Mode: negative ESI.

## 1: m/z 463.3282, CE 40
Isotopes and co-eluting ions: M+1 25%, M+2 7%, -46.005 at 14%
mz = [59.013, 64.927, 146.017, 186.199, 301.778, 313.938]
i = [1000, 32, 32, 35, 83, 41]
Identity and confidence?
Ion formula probably C24H47O8-. Retention time: 299 s.

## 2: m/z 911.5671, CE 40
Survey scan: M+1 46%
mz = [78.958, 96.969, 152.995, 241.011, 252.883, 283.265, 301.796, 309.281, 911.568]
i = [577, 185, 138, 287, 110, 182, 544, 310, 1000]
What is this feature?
Ion formula C49H84O13P-; adduct and structure open. This scan alone may not settle the call. Retention time: 300 s.

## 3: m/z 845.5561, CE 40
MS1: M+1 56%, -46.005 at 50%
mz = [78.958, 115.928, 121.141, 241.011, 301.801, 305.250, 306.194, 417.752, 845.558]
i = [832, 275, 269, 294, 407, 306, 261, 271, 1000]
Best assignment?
Ion formula probably C45H82O12P-. This scan alone may not settle the call. Retention time: 301 s.

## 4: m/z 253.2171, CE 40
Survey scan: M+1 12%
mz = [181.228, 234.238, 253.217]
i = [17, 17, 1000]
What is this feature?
Ion formula probably C16H29O2-. This scan alone may not settle the call. Retention time: 303 s.

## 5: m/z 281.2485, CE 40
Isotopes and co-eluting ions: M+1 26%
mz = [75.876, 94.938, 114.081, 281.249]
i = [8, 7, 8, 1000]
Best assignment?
Ion formula probably C18H33O2-. This scan alone may not settle the call. Retention time: 303 s.

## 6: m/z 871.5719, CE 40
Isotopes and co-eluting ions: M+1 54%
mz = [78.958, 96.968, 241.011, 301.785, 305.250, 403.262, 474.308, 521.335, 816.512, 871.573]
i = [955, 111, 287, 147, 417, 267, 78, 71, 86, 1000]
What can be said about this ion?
Ion formula C47H84O12P-; adduct and structure open. Retention time: 303 s.

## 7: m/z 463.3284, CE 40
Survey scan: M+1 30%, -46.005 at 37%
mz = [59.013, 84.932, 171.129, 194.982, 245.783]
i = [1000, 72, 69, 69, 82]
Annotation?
Ion formula probably C24H47O8-. Retention time: 304 s.

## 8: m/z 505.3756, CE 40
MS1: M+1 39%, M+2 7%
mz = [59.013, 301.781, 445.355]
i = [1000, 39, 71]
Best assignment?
Ion formula probably C27H53O8-. This scan alone may not settle the call. Retention time: 306 s.

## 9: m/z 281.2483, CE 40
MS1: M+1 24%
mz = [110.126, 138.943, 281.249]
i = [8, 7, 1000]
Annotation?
Ion formula probably C18H33O2-. This scan alone may not settle the call. Retention time: 307 s.

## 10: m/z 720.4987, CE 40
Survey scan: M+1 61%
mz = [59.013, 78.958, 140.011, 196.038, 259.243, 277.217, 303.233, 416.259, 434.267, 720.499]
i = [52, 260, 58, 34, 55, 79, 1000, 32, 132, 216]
ion = ["", "", "", "", "C19H31-", "C18H29O2-", "C20H31O2-", "", "C21H41NO6P-", "precursor"]
Which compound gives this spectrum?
A weak lead: PE O-36:6, C41H72NO7P, [M-H]-. Retention time: 309 s.

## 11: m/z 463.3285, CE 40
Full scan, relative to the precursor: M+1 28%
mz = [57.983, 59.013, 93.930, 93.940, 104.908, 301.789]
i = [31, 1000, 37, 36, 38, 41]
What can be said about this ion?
Ion formula probably C24H47O8-. Retention time: 312 s.

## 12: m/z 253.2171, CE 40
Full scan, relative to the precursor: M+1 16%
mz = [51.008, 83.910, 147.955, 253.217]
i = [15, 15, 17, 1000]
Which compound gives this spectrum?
Ion formula probably C16H29O2-. This scan alone may not settle the call. Retention time: 312 s.

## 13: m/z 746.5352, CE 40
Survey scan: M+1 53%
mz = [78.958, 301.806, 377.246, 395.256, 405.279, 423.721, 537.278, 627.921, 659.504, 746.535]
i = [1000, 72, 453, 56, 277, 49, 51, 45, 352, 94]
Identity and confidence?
Ion formula C40H77NO9P-; adduct and structure open. Retention time: 312 s.

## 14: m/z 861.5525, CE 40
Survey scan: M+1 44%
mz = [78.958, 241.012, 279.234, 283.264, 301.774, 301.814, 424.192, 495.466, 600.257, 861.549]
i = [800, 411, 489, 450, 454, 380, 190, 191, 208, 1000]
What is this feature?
Ion formula C45H82O13P-; adduct and structure open. This scan alone may not settle the call. Retention time: 313 s.

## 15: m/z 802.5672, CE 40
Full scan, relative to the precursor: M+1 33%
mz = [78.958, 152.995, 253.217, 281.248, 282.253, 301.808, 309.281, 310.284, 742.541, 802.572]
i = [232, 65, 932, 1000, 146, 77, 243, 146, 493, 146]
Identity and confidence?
Ion formula probably C44H82O10P-. Retention time: 314 s.

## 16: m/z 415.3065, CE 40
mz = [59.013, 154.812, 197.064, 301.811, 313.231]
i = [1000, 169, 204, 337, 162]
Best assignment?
Ion formula probably C23H43O6-. This scan alone may not settle the call. Retention time: 314 s.

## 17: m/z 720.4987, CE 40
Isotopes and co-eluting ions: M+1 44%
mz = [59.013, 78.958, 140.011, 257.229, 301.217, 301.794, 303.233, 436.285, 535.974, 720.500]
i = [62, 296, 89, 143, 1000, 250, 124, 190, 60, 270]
ion = ["", "", "C2H7NO4P-", "", "C20H29O2-", "", "C20H31O2-", "", "", "precursor"]
Identity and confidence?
C41H71NO7P-; most likely C41H72NO7P as [M-H]-. No structure assigned. Class: Glycerophospholipids. This scan alone may not settle the call. Retention time: 315 s.

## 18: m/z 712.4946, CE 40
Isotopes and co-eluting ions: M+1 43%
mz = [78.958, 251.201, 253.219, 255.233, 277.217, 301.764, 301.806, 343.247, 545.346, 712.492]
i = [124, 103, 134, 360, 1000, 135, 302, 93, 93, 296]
ion = ["O3P-", "C16H27O2-", "", "C16H31O2-", "C18H29O2-", "", "", "", "", "precursor"]
What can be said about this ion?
Likely the lipid PE 34:3 (C39H72NO8P, [M-H]-). Retention time: 315 s.

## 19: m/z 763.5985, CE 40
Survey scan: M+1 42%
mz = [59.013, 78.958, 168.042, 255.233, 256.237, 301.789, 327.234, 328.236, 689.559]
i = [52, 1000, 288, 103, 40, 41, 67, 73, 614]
ion = ["", "", "C4H11NO4P-", "C16H31O2-", "", "", "", "", "C38H78N2O6P-"]
What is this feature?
Ion formula C41H84N2O8P-; adduct and structure open. Retention time: 315 s.

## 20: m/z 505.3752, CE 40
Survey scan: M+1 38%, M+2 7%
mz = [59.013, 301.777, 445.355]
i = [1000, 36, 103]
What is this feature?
Ion formula probably C27H53O8-. This scan alone may not settle the call. Retention time: 315 s.

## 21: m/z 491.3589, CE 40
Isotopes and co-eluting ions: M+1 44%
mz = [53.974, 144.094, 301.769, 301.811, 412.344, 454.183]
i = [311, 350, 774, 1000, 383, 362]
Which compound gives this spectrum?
Ion formula probably C26H51O8-. This scan alone may not settle the call. Much of the strong signal is not assigned to this ion. Retention time: 315 s.

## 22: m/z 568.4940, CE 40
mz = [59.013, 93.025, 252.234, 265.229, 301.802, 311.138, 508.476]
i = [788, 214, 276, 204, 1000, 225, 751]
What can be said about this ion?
Ion formula C34H66NO5-; adduct and structure open. This scan alone may not settle the call. Retention time: 318 s.

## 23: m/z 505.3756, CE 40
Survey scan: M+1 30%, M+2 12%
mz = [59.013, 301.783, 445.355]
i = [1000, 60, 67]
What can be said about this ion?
Ion formula probably C27H53O8-. This scan alone may not settle the call. Retention time: 320 s.

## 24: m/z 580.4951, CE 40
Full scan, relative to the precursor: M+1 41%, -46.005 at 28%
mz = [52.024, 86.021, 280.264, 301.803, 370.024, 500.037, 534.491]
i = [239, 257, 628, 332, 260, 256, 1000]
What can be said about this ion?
Ion formula C35H66NO5-; adduct and structure open. This scan alone may not settle the call. Retention time: 320 s.

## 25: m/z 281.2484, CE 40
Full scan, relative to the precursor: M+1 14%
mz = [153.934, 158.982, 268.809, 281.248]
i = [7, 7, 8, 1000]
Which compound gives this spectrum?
Ion formula probably C18H33O2-. This scan alone may not settle the call. Retention time: 321 s.

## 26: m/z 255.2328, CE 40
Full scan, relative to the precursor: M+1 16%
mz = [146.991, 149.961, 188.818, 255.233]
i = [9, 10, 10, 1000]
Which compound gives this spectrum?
Ion formula probably C16H31O2-. This scan alone may not settle the call. Retention time: 321 s.

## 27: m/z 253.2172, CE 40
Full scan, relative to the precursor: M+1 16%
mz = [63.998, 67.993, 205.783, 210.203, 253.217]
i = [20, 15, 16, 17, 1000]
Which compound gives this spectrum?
Ion formula probably C16H29O2-. This scan alone may not settle the call. Retention time: 321 s.

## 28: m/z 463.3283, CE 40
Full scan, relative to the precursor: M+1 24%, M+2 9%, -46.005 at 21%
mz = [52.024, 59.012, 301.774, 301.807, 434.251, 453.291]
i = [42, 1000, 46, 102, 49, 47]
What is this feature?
Ion formula probably C24H47O8-. This scan alone may not settle the call. Retention time: 323 s.

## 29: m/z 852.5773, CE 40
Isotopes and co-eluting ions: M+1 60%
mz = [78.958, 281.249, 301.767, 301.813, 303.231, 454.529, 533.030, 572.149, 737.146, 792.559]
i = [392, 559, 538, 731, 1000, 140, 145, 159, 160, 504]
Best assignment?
Ion formula C47H83NO10P-; adduct and structure open. Retention time: 323 s.

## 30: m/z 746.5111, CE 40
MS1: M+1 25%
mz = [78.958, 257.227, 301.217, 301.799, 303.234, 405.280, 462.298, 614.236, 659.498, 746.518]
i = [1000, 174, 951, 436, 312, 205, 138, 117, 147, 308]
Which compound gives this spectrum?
Ion formula C43H73NO7P-; adduct and structure open. Retention time: 323 s.

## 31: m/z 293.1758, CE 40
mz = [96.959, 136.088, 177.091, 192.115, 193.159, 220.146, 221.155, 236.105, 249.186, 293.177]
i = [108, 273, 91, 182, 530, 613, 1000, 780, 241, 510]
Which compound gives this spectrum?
Neutral losses: CO2 to 249.186. Candidate ion formulas, none certain: C17H25O4- 0.56. If C17H25O4-: main product ions: 249.186 C16H25O2-, 221.155 C14H21O2-, 193.159 C13H21O-, 177.091 C11H13O2-. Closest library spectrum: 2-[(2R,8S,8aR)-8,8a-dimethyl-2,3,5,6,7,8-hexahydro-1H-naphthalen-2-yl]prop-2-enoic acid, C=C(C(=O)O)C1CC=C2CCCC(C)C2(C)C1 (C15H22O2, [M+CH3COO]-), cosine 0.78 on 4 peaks; too weak to name it. Retention time: 324 s.

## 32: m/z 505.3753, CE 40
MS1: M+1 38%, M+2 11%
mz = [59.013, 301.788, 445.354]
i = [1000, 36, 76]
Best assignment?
Ion formula probably C27H53O8-. This scan alone may not settle the call. Retention time: 324 s.

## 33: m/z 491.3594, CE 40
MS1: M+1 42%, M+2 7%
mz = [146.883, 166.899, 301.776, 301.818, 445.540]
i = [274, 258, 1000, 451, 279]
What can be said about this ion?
Ion formula probably C26H51O8-. This scan alone may not settle the call. Much of the strong signal is not assigned to this ion. Retention time: 324 s.

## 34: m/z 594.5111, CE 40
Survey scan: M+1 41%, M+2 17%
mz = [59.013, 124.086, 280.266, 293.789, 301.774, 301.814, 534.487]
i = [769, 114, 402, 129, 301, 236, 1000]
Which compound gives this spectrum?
Ion formula probably C36H68NO5-. This scan alone may not settle the call. Retention time: 325 s.

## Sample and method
Sample origin: Homo sapiens
Mass spectrometer: Thermo Q Exactive HF hybrid Orbitrap
Time: 4 days
Material: A549 cells
Treatment: mock infection (DMEM only)
Strain: A549
Project: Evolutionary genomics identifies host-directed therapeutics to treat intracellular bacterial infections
